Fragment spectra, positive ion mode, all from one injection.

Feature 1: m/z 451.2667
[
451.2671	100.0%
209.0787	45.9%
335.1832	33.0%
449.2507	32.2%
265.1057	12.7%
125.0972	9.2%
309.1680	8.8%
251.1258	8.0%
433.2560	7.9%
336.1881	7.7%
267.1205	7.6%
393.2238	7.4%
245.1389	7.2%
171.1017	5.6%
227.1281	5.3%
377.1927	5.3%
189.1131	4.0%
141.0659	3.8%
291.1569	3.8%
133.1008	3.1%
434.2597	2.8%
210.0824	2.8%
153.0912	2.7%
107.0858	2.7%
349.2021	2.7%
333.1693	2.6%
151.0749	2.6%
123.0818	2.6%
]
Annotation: Ion formula probably C23H40NaO7+. RT 5.2 min.
Peaks: 107.0858 C8H11+; 125.0972 C8H13O+; 133.1008 C10H13+; 151.0749 C9H11O2+; 153.0912 C9H13O2+; 171.1017 C9H15O3+; 189.1131 C9H17O4+; 209.0787 C9H14NaO4+; 227.1281 C12H19O4+; 245.1389 C12H21O5+; 251.1258 C12H20NaO4+; 265.1057 C12H18NaO5+; 267.1205 C12H20NaO5+; 291.1569 C15H24NaO4+; 309.1680 C15H26NaO5+; 333.1693 C17H26NaO5+; 335.1832 C17H28NaO5+; 349.2021 C20H29O5+; 377.1927 C19H30NaO6+ (loss of C4H10O); 393.2238 C20H34NaO6+ (loss of C3H6O); 433.2560 C23H38NaO6+ (loss of H2O); 451.2671 C23H40NaO7+ (precursor)

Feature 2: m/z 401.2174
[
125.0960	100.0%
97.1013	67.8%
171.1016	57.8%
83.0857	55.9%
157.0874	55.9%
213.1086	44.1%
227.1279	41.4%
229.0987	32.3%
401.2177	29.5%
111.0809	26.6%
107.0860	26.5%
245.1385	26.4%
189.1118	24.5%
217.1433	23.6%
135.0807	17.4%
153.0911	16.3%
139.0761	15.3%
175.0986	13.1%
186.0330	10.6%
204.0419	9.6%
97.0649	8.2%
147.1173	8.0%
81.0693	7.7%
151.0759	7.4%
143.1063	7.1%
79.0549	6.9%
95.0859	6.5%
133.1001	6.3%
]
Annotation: Ion formula probably C20H33O8+. RT 5.2 min.
Peaks: 79.0549 C6H7+; 81.0693 C6H9+; 83.0857 C6H11+; 95.0859 C7H11+; 97.0649 C6H9O+; 97.1013 C7H13+; 107.0860 C8H11+; 111.0809 C7H11O+; 125.0960 C8H13O+; 135.0807 C9H11O+; 139.0761 C8H11O2+; 143.1063 C8H15O2+; 147.1173 C11H15+; 151.0759 C9H11O2+; 153.0911 C9H13O2+; 171.1016 C9H15O3+; 189.1118 C9H17O4+; 217.1433 C11H21O4+; 227.1279 C12H19O4+; 245.1385 C12H21O5+; 401.2177 C20H33O8+ (precursor)

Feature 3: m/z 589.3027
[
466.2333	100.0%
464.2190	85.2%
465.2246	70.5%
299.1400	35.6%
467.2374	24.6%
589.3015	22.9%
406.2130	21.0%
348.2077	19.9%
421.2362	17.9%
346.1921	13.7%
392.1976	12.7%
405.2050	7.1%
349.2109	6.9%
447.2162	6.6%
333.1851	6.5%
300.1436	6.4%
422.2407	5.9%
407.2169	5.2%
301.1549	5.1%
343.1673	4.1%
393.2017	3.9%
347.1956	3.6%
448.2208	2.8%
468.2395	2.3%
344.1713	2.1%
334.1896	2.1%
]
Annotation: Likely formula C33H40N4O6 ([M+H]+, ion C33H41N4O6+). RT 5.2 min.
Peaks: 299.1400 C17H19N2O3+; 301.1549 C17H21N2O3+; 333.1851 C23H25O2+; 343.1673 C19H23N2O4+; 346.1921 C22H24N3O+; 348.2077 C22H26N3O+; 392.1976 C23H26N3O3+; 406.2130 C24H28N3O3+; 464.2190 C26H30N3O5+; 465.2246 C26H31N3O5+•; 466.2333 C26H32N3O5+; 589.3015 C33H41N4O6+ (precursor)
Ranked candidates for C33H40N4O6 [M+H]+: 0.13 CC=C1C(=CC2=NC(=Cc3[nH]c(CC4NC(=O)C(CC)=C4C)c(C)c3CCC(=O)O)C(CCC(=O)O)=C2C)NC(=O)C1C (in silico); 0.87 none of these

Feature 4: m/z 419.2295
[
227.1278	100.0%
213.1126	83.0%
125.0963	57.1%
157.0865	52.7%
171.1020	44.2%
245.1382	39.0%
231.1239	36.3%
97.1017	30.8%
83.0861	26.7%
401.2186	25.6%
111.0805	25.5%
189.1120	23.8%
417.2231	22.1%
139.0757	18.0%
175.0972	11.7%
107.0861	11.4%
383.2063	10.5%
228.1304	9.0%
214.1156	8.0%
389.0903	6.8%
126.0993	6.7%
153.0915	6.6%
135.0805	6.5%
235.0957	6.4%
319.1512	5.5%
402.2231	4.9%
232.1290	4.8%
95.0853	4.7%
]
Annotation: Ion formula probably C20H35O9+. RT 5.2 min.
Peaks: 83.0861 C6H11+; 95.0853 C7H11+; 97.1017 C7H13+; 107.0861 C8H11+; 111.0805 C7H11O+; 125.0963 C8H13O+; 135.0805 C9H11O+; 139.0757 C8H11O2+; 153.0915 C9H13O2+; 157.0865 C8H13O3+; 171.1020 C9H15O3+; 175.0972 C8H15O4+; 189.1120 C9H17O4+; 213.1126 C11H17O4+; 227.1278 C12H19O4+; 231.1239 C11H19O5+; 245.1382 C12H21O5+; 383.2063 C20H31O7+ (loss of 2 H2O); 401.2186 C20H33O8+ (loss of H2O)

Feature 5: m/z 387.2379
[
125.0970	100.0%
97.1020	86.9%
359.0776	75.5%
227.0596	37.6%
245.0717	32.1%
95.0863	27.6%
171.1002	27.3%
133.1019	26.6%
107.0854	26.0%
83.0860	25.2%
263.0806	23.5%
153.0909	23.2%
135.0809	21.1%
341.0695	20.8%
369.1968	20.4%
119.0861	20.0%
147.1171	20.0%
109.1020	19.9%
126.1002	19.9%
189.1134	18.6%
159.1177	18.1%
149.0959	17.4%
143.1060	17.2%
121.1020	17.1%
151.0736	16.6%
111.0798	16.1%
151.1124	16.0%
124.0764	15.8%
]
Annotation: Ion formula probably C20H35O7+. RT 5.2 min.
Peaks: 83.0860 C6H11+; 95.0863 C7H11+; 97.1020 C7H13+; 107.0854 C8H11+; 109.1020 C8H13+; 111.0798 C7H11O+; 119.0861 C9H11+; 121.1020 C9H13+; 125.0970 C8H13O+; 133.1019 C10H13+; 135.0809 C9H11O+; 143.1060 C8H15O2+; 147.1171 C11H15+; 149.0959 C10H13O+; 151.1124 C10H15O+; 153.0909 C9H13O2+; 159.1177 C12H15+; 189.1134 C9H17O4+

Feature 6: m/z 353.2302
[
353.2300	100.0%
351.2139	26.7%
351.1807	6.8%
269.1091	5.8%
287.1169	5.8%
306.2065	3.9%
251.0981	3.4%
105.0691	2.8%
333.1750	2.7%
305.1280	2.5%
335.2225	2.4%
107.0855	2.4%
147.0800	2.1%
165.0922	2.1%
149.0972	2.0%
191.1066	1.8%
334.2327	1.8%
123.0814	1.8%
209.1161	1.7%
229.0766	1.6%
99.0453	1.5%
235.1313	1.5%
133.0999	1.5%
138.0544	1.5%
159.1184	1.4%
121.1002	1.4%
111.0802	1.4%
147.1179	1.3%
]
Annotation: Composition C18H34NaO5+; not identified further. A better scan would help confirm this. RT 5.3 min.

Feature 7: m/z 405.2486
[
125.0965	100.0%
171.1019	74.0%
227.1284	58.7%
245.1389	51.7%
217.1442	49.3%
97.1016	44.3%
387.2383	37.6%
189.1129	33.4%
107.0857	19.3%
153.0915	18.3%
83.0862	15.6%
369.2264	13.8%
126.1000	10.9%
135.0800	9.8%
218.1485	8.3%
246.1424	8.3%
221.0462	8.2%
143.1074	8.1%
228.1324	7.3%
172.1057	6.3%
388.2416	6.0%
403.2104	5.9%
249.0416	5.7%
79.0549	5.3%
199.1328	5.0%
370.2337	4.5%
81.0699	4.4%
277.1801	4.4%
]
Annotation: Ion formula probably C20H37O8+. RT 5.3 min.
Peaks: 79.0549 C6H7+; 81.0699 C6H9+; 83.0862 C6H11+; 97.1016 C7H13+; 107.0857 C8H11+; 125.0965 C8H13O+; 135.0800 C9H11O+; 143.1074 C8H15O2+; 153.0915 C9H13O2+; 171.1019 C9H15O3+; 189.1129 C9H17O4+; 199.1328 C11H19O3+; 217.1442 C11H21O4+; 227.1284 C12H19O4+; 245.1389 C12H21O5+; 277.1801 C17H25O3+; 369.2264 C20H33O6+ (loss of 2 H2O); 387.2383 C20H35O7+ (loss of H2O)

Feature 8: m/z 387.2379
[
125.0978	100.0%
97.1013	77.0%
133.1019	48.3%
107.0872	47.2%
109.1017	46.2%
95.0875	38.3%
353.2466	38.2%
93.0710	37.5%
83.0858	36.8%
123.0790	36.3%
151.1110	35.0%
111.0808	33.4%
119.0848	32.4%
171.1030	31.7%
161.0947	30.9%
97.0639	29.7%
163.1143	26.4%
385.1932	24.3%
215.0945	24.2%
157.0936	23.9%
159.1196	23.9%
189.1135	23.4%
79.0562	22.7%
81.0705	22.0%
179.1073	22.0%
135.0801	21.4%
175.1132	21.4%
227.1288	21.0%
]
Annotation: Ion formula probably C20H35O7+. RT 5.3 min.

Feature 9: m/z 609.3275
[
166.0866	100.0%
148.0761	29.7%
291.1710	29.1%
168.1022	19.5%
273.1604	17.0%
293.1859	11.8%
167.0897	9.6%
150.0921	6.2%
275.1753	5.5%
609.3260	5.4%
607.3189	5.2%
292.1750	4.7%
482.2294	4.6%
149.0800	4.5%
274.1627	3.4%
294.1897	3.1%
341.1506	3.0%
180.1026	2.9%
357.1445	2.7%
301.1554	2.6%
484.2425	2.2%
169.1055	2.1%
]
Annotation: Likely formula C33H44N4O7 ([M+H]+, ion C33H45N4O7+). Class: Tetrapyrroles and derivatives. RT 5.3 min.
Peaks: 148.0761 C9H10NO+; 150.0921 C9H12NO+; 166.0866 C9H12NO2+; 168.1022 C9H14NO2+; 273.1604 C16H21N2O2+; 275.1753 C16H23N2O2+; 291.1710 C16H23N2O3+; 293.1859 C16H25N2O3+; 482.2294 C26H32N3O6+
Ranked candidates for C33H44N4O7 [M+H]+: 0.10 CCC1=C(C)C(Cc2[nH]c(Cc3[nH]c(CC4NC(=O)C(C)=C4CCO)c(C)c3CCC(=O)O)c(CCC(=O)O)c2C)NC1=O; 0.90 none of these

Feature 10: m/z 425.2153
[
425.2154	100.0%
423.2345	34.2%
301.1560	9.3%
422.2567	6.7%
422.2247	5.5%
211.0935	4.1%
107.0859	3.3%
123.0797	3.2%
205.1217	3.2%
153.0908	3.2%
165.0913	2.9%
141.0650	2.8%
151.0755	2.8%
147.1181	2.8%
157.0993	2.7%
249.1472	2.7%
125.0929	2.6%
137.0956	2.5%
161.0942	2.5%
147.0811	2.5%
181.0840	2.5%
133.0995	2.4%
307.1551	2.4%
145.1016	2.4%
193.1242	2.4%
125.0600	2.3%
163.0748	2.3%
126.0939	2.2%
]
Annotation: Ion formula probably C20H34NaO8+. The call may need more than this one scan. RT 5.3 min.

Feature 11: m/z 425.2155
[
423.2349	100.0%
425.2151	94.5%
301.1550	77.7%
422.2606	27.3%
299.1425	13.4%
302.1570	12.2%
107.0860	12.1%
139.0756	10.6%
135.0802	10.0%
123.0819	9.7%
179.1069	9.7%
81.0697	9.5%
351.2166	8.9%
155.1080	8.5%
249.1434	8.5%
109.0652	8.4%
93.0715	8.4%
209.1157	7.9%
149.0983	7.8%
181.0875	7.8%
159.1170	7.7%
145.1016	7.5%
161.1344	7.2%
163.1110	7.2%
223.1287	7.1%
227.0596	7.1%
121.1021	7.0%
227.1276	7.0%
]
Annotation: Ion formula probably C20H34NaO8+. The call may need more than this one scan. Some main peaks are unassigned, so the spectrum may be mixed. RT 5.4 min.

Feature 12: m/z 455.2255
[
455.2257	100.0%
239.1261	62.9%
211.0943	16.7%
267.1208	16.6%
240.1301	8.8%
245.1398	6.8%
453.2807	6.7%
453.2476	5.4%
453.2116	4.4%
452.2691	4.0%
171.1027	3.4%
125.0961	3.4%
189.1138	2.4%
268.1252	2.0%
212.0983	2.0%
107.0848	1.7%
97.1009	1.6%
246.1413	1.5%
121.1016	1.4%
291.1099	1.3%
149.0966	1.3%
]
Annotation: Ion formula probably C21H36NaO9+. A better scan would help confirm this. RT 5.4 min.
Peaks: 125.0961 C8H13O+; 171.1027 C9H15O3+; 211.0943 C9H16NaO4+; 239.1261 C11H20NaO4+; 245.1398 C12H21O5+; 267.1208 C12H20NaO5+; 455.2257 C21H36NaO9+ (precursor)

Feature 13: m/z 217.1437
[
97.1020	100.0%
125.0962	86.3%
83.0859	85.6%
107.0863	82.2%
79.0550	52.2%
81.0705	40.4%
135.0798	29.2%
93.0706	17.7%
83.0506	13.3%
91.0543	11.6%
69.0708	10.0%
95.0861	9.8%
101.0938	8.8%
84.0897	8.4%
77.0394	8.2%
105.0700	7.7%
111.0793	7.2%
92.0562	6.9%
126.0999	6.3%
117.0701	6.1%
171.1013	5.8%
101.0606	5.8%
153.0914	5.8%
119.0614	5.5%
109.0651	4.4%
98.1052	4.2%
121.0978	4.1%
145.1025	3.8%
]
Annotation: A weak lead: MG 8:0;O, C11H22O5, [M+H-H2O]+. RT 5.4 min.
Peaks: 69.0708 C5H9+; 77.0394 C6H5+; 79.0550 C6H7+; 81.0705 C6H9+; 83.0859 C6H11+; 91.0543 C7H7+; 93.0706 C7H9+; 95.0861 C7H11+; 97.1020 C7H13+; 101.0606 C5H9O2+; 105.0700 C8H9+; 107.0863 C8H11+; 109.0651 C7H9O+; 117.0701 C9H9+; 125.0962 C8H13O+ (loss of C3H8O3); 135.0798 C9H11O+ (loss of C2H10O3); 153.0914 C9H13O2+ (loss of C2H8O2); 171.1013 C9H15O3+ (loss of C2H6O)

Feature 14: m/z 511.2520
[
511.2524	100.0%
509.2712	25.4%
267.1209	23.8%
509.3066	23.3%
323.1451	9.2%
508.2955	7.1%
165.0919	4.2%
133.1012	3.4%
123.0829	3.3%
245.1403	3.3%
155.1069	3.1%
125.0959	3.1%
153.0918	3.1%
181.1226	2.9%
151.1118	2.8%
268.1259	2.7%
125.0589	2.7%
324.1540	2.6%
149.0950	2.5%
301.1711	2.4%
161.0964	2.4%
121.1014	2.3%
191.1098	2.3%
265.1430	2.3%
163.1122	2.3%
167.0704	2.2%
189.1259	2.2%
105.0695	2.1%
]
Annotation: Ion formula probably C24H40NaO10+. RT 5.5 min.

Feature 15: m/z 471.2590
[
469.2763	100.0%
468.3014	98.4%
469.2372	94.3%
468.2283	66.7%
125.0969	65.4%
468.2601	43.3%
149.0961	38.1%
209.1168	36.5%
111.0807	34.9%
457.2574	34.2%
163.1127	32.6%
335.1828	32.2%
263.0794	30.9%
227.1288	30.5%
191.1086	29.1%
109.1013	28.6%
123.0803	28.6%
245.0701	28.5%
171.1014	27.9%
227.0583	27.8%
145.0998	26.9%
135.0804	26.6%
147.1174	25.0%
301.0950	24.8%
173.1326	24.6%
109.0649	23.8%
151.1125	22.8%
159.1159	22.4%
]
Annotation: Fragments with one fitting formula: 173.1326 C13H17+, 163.1127 C11H15O+, 151.1125 C10H15O+, 147.1174 C11H15+, 125.0969 C8H13O+, 111.0807 C7H11O+, 109.1013 C8H13+, 109.0649 C7H9O+. Formula: undetermined. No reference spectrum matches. RT 5.5 min.

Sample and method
Sample origin: Homo sapiens
MS platform: maXis
Preparation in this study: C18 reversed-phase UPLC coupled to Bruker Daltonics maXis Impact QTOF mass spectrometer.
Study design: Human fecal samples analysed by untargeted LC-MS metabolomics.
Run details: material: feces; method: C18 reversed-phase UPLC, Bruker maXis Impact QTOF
Dataset: ONR - Human- QTOF
